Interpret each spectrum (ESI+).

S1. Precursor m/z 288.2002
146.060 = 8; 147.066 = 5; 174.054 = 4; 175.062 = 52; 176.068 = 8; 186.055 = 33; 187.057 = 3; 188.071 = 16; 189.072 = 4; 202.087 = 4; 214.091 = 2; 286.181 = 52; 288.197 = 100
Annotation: Reads as calcium adduct ion (CaC17H30N+). It comes off at 295 s.

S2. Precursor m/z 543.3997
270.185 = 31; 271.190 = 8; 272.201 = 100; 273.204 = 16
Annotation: Peaks explained: 272.201 C18H26NO+, 270.185 C18H24NO+. Tentative composition C36H51N2O2+. It comes off at 274 s.

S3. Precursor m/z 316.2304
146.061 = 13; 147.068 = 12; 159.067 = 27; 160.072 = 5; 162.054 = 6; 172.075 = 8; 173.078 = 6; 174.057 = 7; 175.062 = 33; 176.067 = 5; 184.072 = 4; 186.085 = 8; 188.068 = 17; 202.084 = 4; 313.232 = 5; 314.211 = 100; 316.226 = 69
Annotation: Fragment formulas: 174.057 C10H8NO2+, 172.075 C11H10NO+, 162.054 C9H8NO2+, 146.061 C9H8NO+. Likely formula C20H29NO2 ([M+H]+, ion C20H30NO2+). It comes off at 303 s.

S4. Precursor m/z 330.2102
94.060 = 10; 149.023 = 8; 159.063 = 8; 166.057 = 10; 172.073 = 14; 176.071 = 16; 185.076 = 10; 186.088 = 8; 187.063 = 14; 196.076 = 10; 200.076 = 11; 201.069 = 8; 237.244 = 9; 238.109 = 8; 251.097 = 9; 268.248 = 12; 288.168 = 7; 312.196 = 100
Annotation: Precursor loses H2O to 312.196. Tentative composition C20H28NO3+. A better scan would help confirm this. It comes off at 258 s.
Possible structures for C20H27NO3 [M+H]+ (probability): Hetisine, C=C1CC23CC4C5C6(C)CC(O)CC57C(C2C(O)C1C(O)C37)N4C6 10% | CCC(C)(C)C1CCC(=O)C(C2(O)C(=O)N(C)c3ccccc32)C1 4% | something else 86%

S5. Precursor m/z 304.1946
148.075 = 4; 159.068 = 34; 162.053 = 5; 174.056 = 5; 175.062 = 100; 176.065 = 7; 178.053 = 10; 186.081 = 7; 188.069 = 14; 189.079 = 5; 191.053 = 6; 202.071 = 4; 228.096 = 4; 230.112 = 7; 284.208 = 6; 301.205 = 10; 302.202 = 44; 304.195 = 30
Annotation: Tentative composition C18H26NO3+. A better scan would help confirm this. It comes off at 283 s.

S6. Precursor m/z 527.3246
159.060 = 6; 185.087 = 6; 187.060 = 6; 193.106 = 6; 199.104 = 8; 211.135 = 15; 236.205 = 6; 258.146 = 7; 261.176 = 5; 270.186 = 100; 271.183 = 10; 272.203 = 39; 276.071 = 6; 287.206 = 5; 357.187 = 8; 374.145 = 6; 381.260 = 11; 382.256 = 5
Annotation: Assigned ions: 211.135 C12H19O3+, 193.106 C8H17O5+, 187.060 C8H11O5+. Tentative composition C26H48NaO9+. Much of the strong signal is not assigned to this ion. It comes off at 262 s.

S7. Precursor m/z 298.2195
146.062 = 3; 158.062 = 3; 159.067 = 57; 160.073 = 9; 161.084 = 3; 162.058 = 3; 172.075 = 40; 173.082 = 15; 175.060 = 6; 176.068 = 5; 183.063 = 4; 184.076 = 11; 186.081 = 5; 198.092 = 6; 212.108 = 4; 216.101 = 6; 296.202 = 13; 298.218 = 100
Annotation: Peaks explained: 212.108 C14H14NO+, 198.092 C13H12NO+, 184.076 C12H10NO+, 172.075 C11H10NO+, 158.062 C10H8NO+. [M+H]+ of C20H27NO; a weak lead is CCCCCCCCC=CCc1cc(=O)c2ccccc2[nH]1 or something close to it. Class: Quinolines and derivatives. It comes off at 272 s.
Possible structures for C20H27NO [M+H]+ (probability): CCCCCCCCC=CCc1cc(=O)c2ccccc2[nH]1 49% | 2-[(E)-dec-1-enyl]-1-methylquinolin-4-one, CCCCCCCCC=Cc1cc(=O)c2ccccc2n1C 6% | 2-octyl-1-prop-1-enylquinolin-4-one, CC=Cn1c(CCCCCCCC)cc(=O)c2ccccc21 4% | something else 41%

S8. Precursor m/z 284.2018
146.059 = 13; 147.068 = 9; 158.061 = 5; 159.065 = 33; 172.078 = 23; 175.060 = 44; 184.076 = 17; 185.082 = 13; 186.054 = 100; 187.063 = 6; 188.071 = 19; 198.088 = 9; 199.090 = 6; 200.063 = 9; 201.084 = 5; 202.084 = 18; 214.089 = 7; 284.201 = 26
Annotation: Reads as calcium adduct ion (CaC13H30N3O+). It comes off at 277 s.

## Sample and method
Source: Pseudomonas aeruginosa
Instrument: microTOF LC
Sample: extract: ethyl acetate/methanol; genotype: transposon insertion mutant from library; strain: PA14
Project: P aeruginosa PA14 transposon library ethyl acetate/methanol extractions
Tags: proteomics
